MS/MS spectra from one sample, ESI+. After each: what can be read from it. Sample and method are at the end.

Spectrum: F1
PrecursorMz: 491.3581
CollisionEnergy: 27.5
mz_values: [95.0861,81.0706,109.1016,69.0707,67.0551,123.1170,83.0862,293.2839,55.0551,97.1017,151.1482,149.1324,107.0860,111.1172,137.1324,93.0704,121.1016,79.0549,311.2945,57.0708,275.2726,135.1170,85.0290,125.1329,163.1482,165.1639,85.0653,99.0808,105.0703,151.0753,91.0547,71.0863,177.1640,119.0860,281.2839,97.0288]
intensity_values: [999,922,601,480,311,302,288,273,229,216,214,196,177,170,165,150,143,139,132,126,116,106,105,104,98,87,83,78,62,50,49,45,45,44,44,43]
Losses from the precursor: C6H12O6 to 311.2945. Tentative formulas, best first: C26H51O8+ (80% of fragment height). Top candidate: [M+H]+ of C26H50O8. Assuming C26H51O8+: main product ions: 311.2945 C20H39O2+, 293.2839 C20H37O+, 281.2839 C19H37O+, 177.1640 C13H21+, 165.1639 C12H21+, 163.1482 C12H19+, 151.1482 C11H19+, 151.0753 C9H11O2+, 149.1324 C11H17+, 137.1324 C10H17+, 135.1170 C10H15+, 125.1329 C9H17+, 123.1170 C9H15+, 121.1016 C9H13+, 119.0860 C9H11+, 111.1172 C8H15+, 109.1016 C8H13+, 107.0860 C8H11+, 105.0703 C8H9+, 99.0808 C6H11O+, 97.1017 C7H13+, 97.0288 C5H5O2+, 95.0861 C7H11+, 93.0704 C7H9+, 91.0547 C7H7+, 85.0653 C5H9O+, 85.0290 C4H5O2+, 83.0862 C6H11+, 81.0706 C6H9+, 79.0549 C6H7+, 71.0863 C5H11+, 69.0707 C5H9+, 67.0551 C5H7+, 57.0708 C4H9+, 55.0551 C4H7+. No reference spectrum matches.

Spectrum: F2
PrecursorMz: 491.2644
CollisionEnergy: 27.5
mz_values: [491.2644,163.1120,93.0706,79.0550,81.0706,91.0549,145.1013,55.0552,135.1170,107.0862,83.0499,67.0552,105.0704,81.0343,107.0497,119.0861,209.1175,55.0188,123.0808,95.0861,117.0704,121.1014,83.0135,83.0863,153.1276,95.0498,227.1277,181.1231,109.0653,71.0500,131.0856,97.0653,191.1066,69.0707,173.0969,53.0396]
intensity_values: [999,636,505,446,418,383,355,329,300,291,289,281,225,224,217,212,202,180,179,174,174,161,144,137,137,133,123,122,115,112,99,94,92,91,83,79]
Small ions: 163.1120 C11H15O+, 153.1276 C10H17O+, 145.1013 C11H13+, 135.1170 C10H15+, 131.0856 C10H11+, 123.0808 C8H11O+, 121.1014 C9H13+, 119.0861 C9H11+, 117.0704 C9H9+, 109.0653 C7H9O+, 107.0862 C8H11+, 107.0497 C7H7O+, 105.0704 C8H9+, 97.0653 C6H9O+, 95.0861 C7H11+, 95.0498 C6H7O+, 93.0706 C7H9+, 91.0549 C7H7+. Commonly read as 91.0549 (benzyl or tropylium), though other structures fit. No confident formula. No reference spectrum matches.

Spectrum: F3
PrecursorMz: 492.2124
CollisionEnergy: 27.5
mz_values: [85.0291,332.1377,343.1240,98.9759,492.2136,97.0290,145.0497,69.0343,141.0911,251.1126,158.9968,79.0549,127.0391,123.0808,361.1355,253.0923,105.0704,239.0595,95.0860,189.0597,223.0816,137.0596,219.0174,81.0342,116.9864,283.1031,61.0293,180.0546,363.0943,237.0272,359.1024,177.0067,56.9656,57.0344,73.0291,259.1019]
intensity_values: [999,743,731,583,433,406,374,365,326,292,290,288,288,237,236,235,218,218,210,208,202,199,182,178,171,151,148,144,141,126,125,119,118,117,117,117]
Small ions: 145.0497 C6H9O4+, 141.0911 C8H13O2+, 127.0391 C6H7O3+, 123.0808 C8H11O+, 105.0704 C8H9+, 97.0290 C5H5O2+, 95.0860 C7H11+, 85.0291 C4H5O2+, 81.0342 C5H5O+, 79.0549 C6H7+, 73.0291 C3H5O2+. No confident formula. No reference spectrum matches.

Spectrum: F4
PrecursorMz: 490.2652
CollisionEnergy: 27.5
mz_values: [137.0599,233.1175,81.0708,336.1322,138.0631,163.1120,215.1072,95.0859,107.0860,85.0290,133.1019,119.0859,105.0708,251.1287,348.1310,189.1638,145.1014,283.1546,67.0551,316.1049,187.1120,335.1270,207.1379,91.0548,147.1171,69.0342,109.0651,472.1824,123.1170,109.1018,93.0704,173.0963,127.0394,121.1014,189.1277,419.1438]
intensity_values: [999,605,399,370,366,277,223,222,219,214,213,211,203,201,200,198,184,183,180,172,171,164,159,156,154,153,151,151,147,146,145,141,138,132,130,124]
Small ions: 163.1120 C11H15O+, 147.1171 C11H15+, 145.1014 C11H13+, 133.1019 C10H13+, 127.0394 C6H7O3+, 123.1170 C9H15+, 121.1014 C9H13+, 119.0859 C9H11+, 109.1018 C8H13+, 109.0651 C7H9O+, 107.0860 C8H11+, 95.0859 C7H11+, 93.0704 C7H9+, 91.0548 C7H7+, 85.0290 C4H5O2+. Commonly read as 91.0548 (benzyl or tropylium), though other structures fit. No confident formula. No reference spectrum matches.

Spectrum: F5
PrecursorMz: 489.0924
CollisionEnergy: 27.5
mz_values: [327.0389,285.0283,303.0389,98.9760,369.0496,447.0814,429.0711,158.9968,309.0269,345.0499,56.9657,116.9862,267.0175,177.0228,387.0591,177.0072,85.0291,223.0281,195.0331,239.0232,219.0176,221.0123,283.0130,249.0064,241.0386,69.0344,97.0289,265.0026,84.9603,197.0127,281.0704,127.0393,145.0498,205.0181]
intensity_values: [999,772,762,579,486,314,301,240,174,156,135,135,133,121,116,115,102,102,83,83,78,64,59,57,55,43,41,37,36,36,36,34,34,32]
Reads as metal adduct ion. (p = 0.54).

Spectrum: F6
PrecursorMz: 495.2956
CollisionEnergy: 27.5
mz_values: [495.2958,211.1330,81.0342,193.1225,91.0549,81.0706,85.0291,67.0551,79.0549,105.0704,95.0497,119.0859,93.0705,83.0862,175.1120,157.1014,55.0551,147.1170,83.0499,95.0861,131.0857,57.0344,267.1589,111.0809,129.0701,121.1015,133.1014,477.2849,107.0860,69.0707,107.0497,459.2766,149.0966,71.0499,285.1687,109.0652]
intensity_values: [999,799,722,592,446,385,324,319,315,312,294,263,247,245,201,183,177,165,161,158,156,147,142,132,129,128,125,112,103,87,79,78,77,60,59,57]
Best ion formula, uncertain: C27H43O8+. (p = 0.83).
Peaks: 55.0551 = C4H7+; 57.0344 = C3H5O+; 67.0551 = C5H7+; 69.0707 = C5H9+; 71.0499 = C4H7O+; 79.0549 = C6H7+; 81.0342 = C5H5O+; 81.0706 = C6H9+; 83.0499 = C5H7O+; 83.0862 = C6H11+; 85.0291 = C4H5O2+; 91.0549 = C7H7+; 93.0705 = C7H9+; 95.0497 = C6H7O+; 95.0861 = C7H11+; 105.0704 = C8H9+; 107.0497 = C7H7O+; 107.0860 = C8H11+; 109.0652 = C7H9O+; 111.0809 = C7H11O+; 119.0859 = C9H11+; 121.1015 = C9H13+; 129.0701 = C10H9+; 131.0857 = C10H11+; 133.1014 = C10H13+; 147.1170 = C11H15+; 149.0966 = C10H13O+; 157.1014 = C12H13+; 175.1120 = C12H15O+; 193.1225 = C12H17O2+; 211.1330 = C12H19O3+; 267.1589 = C15H23O4+; 459.2766 = C27H39O6+ loss of 2 H2O; 477.2849 = C27H41O7+ loss of H2O; 495.2958 = C27H43O8+ precursor

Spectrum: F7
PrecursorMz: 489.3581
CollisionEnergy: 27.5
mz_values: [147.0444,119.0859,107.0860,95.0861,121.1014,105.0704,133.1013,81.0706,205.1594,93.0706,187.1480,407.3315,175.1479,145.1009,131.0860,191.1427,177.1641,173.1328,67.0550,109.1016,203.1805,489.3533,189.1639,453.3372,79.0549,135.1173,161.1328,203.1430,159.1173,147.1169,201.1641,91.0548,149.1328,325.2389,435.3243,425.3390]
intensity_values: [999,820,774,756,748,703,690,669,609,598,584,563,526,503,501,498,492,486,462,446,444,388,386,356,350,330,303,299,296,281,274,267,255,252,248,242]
C30H49O5+; most likely C30H48O5 as [M+H]+. No structure assigned. (p = 0.73).
Peaks: 67.0550 = C5H7+; 79.0549 = C6H7+; 81.0706 = C6H9+; 91.0548 = C7H7+; 93.0706 = C7H9+; 95.0861 = C7H11+; 105.0704 = C8H9+; 107.0860 = C8H11+; 109.1016 = C8H13+; 119.0859 = C9H11+; 121.1014 = C9H13+; 131.0860 = C10H11+; 133.1013 = C10H13+; 135.1173 = C10H15+; 145.1009 = C11H13+; 147.0444 = C9H7O2+; 147.1169 = C11H15+; 149.1328 = C11H17+; 159.1173 = C12H15+; 161.1328 = C12H17+; 173.1328 = C13H17+; 175.1479 = C13H19+; 177.1641 = C13H21+; 187.1480 = C14H19+; 189.1639 = C14H21+; 191.1427 = C13H19O+; 201.1641 = C15H21+; 203.1430 = C14H19O+; 203.1805 = C15H23+; 205.1594 = C14H21O+; 325.2389 = C19H33O4+; 407.3315 = C29H43O+ loss of CH6O4; 453.3372 = C30H45O3+ loss of 2 H2O; 489.3533 = C30H49O5+ precursor
Chance of each structure for C30H48O5 [M+H]+: Asiatic Acid, CC1CCC2(C(=O)O)CCC3(C)C(=CCC4C5(C)CC(O)C(O)C(C)(CO)C5CCC43C)C2C1C (8%); bayogenin, CC1(C)CCC2(C(=O)O)CCC3(C)C(=CCC4C5(C)CC(O)C(O)C(C)(CO)C5CCC43C)C2C1 (5%); something else (87%)

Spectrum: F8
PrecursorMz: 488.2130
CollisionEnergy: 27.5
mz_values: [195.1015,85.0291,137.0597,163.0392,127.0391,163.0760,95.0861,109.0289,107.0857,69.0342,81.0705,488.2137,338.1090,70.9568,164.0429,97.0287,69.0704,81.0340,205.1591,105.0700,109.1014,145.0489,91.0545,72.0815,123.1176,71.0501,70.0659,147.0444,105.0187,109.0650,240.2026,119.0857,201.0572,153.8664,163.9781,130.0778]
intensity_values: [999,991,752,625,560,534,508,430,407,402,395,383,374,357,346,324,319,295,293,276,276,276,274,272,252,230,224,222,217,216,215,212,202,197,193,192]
Best ion formula, uncertain: C22H34NO11+. (p = 0.59).
Peaks: 69.0342 = C4H5O+; 69.0704 = C5H9+; 71.0501 = C4H7O+; 81.0340 = C5H5O+; 81.0705 = C6H9+; 85.0291 = C4H5O2+; 91.0545 = C7H7+; 95.0861 = C7H11+; 97.0287 = C5H5O2+; 105.0187 = C3H5O4+; 105.0700 = C8H9+; 107.0857 = C8H11+; 109.0289 = C6H5O2+; 109.0650 = C7H9O+; 109.1014 = C8H13+; 119.0857 = C9H11+; 123.1176 = C9H15+; 127.0391 = C6H7O3+; 130.0778 = C10H10+•; 137.0597 = C8H9O2+; 145.0489 = C6H9O4+; 147.0444 = C9H7O2+; 163.0392 = C9H7O3+; 163.0760 = C10H11O2+; 195.1015 = C11H15O3+; 205.1591 = C14H21O+; 338.1090 = C12H20NO10+; 488.2137 = C22H34NO11+ precursor

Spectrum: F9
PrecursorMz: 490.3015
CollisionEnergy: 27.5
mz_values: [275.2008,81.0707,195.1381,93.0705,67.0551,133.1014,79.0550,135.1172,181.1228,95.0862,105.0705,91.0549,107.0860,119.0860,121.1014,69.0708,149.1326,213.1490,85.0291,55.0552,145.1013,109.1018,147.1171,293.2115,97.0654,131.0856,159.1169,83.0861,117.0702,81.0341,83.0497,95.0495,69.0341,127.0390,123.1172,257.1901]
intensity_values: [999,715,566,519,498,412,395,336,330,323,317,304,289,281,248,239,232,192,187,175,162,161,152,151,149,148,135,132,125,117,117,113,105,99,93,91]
Best ion formula, uncertain: C24H44NO9+. (p = 0.64).
Peaks: 55.0552 = C4H7+; 67.0551 = C5H7+; 69.0341 = C4H5O+; 69.0708 = C5H9+; 79.0550 = C6H7+; 81.0341 = C5H5O+; 81.0707 = C6H9+; 83.0497 = C5H7O+; 83.0861 = C6H11+; 85.0291 = C4H5O2+; 91.0549 = C7H7+; 93.0705 = C7H9+; 95.0495 = C6H7O+; 95.0862 = C7H11+; 97.0654 = C6H9O+; 105.0705 = C8H9+; 107.0860 = C8H11+; 109.1018 = C8H13+; 117.0702 = C9H9+; 119.0860 = C9H11+; 121.1014 = C9H13+; 123.1172 = C9H15+; 127.0390 = C6H7O3+; 131.0856 = C10H11+; 133.1014 = C10H13+; 135.1172 = C10H15+; 145.1013 = C11H13+; 147.1171 = C11H15+; 149.1326 = C11H17+; 159.1169 = C12H15+; 181.1228 = C11H17O2+; 195.1381 = C12H19O2+; 213.1490 = C12H21O3+; 257.1901 = C18H25O+; 293.2115 = C18H29O3+

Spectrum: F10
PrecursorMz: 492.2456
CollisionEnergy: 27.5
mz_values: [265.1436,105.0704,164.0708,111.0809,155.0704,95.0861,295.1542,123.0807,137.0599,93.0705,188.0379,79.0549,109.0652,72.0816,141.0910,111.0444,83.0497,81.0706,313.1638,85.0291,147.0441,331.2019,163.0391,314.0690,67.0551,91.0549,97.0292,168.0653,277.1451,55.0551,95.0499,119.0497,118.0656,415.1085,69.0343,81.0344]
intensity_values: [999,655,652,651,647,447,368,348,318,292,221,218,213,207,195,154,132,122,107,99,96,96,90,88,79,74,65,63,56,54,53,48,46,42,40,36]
Small ions: 155.0704 C8H11O3+, 141.0910 C8H13O2+, 123.0807 C8H11O+, 111.0809 C7H11O+, 111.0444 C6H7O2+, 109.0652 C7H9O+, 105.0704 C8H9+, 97.0292 C5H5O2+, 95.0861 C7H11+, 93.0705 C7H9+, 91.0549 C7H7+, 85.0291 C4H5O2+, 83.0497 C5H7O+, 81.0706 C6H9+, 79.0549 C6H7+. Tentative formulas, best first: C22H38NO11+ (89% of fragment height). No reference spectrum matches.

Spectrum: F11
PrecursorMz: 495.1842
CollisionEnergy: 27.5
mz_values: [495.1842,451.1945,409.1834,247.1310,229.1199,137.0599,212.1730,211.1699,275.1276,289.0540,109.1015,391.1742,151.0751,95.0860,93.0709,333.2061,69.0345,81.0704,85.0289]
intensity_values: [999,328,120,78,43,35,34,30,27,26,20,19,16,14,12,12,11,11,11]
C22H32NaO11+; most likely C22H32O11 as [M+Na]+. No structure assigned. (p = 0.87).
Peaks: 95.0860 = C7H11+; 109.1015 = C8H13+; 137.0599 = C8H9O2+; 151.0751 = C9H11O2+; 211.1699 = C13H23O2+; 229.1199 = C13H18NaO2+; 247.1310 = C13H20NaO3+; 275.1276 = C16H19O4+; 289.0540 = C9H14NaO9+; 391.1742 = C19H28NaO7+; 409.1834 = C19H30NaO8+ loss of C3H2O3; 451.1945 = C21H32NaO9+ loss of CO2; 495.1842 = C22H32NaO11+ precursor

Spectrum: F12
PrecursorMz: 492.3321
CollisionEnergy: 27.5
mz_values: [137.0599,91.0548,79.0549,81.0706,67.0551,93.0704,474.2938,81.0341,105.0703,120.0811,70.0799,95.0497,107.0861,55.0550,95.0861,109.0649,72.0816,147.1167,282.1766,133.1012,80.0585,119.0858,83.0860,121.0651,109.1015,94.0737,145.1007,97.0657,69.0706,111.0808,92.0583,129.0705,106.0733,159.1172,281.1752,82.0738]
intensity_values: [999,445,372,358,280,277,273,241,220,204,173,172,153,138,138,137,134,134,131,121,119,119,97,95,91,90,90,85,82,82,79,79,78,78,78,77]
Best ion formula, uncertain: C28H46NO6+. (p = 0.85).
Peaks: 55.0550 = C4H7+; 67.0551 = C5H7+; 69.0706 = C5H9+; 72.0816 = C4H10N+; 79.0549 = C6H7+; 81.0341 = C5H5O+; 81.0706 = C6H9+; 83.0860 = C6H11+; 91.0548 = C7H7+; 93.0704 = C7H9+; 95.0497 = C6H7O+; 95.0861 = C7H11+; 97.0657 = C6H9O+; 105.0703 = C8H9+; 107.0861 = C8H11+; 109.0649 = C7H9O+; 109.1015 = C8H13+; 111.0808 = C7H11O+; 119.0858 = C9H11+; 120.0811 = C8H10N+; 121.0651 = C8H9O+; 129.0705 = C10H9+; 133.1012 = C10H13+; 137.0599 = C8H9O2+; 145.1007 = C11H13+; 147.1167 = C11H15+; 159.1172 = C12H15+; 281.1752 = C16H25O4+

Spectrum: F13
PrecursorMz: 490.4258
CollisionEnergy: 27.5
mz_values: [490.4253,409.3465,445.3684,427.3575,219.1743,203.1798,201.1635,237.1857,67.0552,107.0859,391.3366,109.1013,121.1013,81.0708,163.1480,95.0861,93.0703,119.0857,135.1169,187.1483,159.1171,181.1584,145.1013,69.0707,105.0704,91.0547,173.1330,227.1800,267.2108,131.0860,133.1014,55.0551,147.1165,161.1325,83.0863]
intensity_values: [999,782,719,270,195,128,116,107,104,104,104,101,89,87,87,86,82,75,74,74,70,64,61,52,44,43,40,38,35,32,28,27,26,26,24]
C31H56NO3+; most likely C31H52O3 as [M+NH4]+. No structure assigned. (p = 0.82).
Peaks: 67.0552 = C5H7+; 69.0707 = C5H9+; 81.0708 = C6H9+; 91.0547 = C7H7+; 93.0703 = C7H9+; 95.0861 = C7H11+; 105.0704 = C8H9+; 107.0859 = C8H11+; 109.1013 = C8H13+; 119.0857 = C9H11+; 121.1013 = C9H13+; 131.0860 = C10H11+; 135.1169 = C10H15+; 145.1013 = C11H13+; 159.1171 = C12H15+; 163.1480 = C12H19+; 173.1330 = C13H17+; 181.1584 = C12H21O+; 187.1483 = C14H19+; 201.1635 = C15H21+; 203.1798 = C15H23+; 219.1743 = C15H23O+; 227.1800 = C17H23+; 237.1857 = C15H25O2+; 267.2108 = C20H27+; 391.3366 = C29H43+ loss of C2H13NO3; 409.3465 = C29H45O+ loss of C2H11NO2; 427.3575 = C29H47O2+ loss of C2H9NO; 445.3684 = C29H49O3+ loss of C2H7N; 490.4253 = C31H56NO3+ precursor

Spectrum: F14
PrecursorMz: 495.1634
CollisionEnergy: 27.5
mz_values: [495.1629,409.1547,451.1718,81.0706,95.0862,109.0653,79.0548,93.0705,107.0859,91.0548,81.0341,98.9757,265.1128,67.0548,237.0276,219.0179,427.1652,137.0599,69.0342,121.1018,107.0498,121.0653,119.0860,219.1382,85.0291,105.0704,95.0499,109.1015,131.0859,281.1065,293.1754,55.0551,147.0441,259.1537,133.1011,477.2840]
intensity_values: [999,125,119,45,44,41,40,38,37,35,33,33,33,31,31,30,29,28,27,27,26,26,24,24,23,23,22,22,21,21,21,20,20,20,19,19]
Small ions: 133.1011 C10H13+, 131.0859 C10H11+, 121.1018 C9H13+, 121.0653 C8H9O+, 119.0860 C9H11+, 109.1015 C8H13+, 109.0653 C7H9O+, 107.0859 C8H11+, 107.0498 C7H7O+, 105.0704 C8H9+, 95.0862 C7H11+, 95.0499 C6H7O+, 93.0705 C7H9+, 91.0548 C7H7+, 85.0291 C4H5O2+, 81.0706 C6H9+, 81.0341 C5H5O+, 79.0548 C6H7+, 67.0548 C5H7+. Commonly read as 91.0548 (benzyl or tropylium), though other structures fit. No confident formula. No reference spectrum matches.

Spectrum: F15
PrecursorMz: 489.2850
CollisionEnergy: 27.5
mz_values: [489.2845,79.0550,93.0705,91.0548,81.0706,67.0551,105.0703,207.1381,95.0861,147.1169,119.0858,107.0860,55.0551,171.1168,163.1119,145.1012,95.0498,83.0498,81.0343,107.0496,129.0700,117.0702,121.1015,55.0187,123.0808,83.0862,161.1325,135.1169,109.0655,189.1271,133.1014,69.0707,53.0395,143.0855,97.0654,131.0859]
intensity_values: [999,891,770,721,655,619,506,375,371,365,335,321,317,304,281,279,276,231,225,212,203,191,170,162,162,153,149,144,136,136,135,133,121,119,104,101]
Best ion formula, uncertain: C28H41O7+. (p = 0.81).
Peaks: 53.0395 = C4H5+; 55.0187 = C3H3O+; 55.0551 = C4H7+; 67.0551 = C5H7+; 69.0707 = C5H9+; 79.0550 = C6H7+; 81.0343 = C5H5O+; 81.0706 = C6H9+; 83.0498 = C5H7O+; 83.0862 = C6H11+; 91.0548 = C7H7+; 93.0705 = C7H9+; 95.0498 = C6H7O+; 95.0861 = C7H11+; 97.0654 = C6H9O+; 105.0703 = C8H9+; 107.0496 = C7H7O+; 107.0860 = C8H11+; 109.0655 = C7H9O+; 117.0702 = C9H9+; 119.0858 = C9H11+; 121.1015 = C9H13+; 123.0808 = C8H11O+; 129.0700 = C10H9+; 131.0859 = C10H11+; 133.1014 = C10H13+; 135.1169 = C10H15+; 143.0855 = C11H11+; 145.1012 = C11H13+; 147.1169 = C11H15+; 161.1325 = C12H17+; 163.1119 = C11H15O+; 171.1168 = C13H15+; 189.1271 = C13H17O+; 207.1381 = C13H19O2+; 489.2845 = C28H41O7+ precursor

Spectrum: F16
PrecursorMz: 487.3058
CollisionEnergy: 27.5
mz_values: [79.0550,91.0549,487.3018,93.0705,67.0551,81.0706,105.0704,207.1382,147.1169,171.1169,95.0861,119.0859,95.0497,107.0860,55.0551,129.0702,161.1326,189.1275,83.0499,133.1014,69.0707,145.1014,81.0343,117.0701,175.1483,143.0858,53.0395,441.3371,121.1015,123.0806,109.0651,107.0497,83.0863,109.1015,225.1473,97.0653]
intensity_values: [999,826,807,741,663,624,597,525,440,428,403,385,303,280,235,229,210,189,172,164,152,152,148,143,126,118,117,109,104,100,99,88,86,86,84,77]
Small ions: 171.1169 C13H15+, 161.1326 C12H17+, 147.1169 C11H15+, 145.1014 C11H13+, 143.0858 C11H11+, 133.1014 C10H13+, 129.0702 C10H9+, 123.0806 C8H11O+, 121.1015 C9H13+, 119.0859 C9H11+, 117.0701 C9H9+, 109.1015 C8H13+, 109.0651 C7H9O+, 107.0860 C8H11+, 107.0497 C7H7O+, 105.0704 C8H9+, 97.0653 C6H9O+, 95.0861 C7H11+, 95.0497 C6H7O+, 93.0705 C7H9+, 91.0549 C7H7+, 81.0706 C6H9+. Commonly read as 91.0549 (benzyl or tropylium), though other structures fit. No confident formula. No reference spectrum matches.

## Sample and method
Organism listed for the study: Forsythia viridissima
Mass spectrometer: Q Exactive
Data set: Reference metabolome of Forsythia viridissima, several tissues, redundant spectra removed
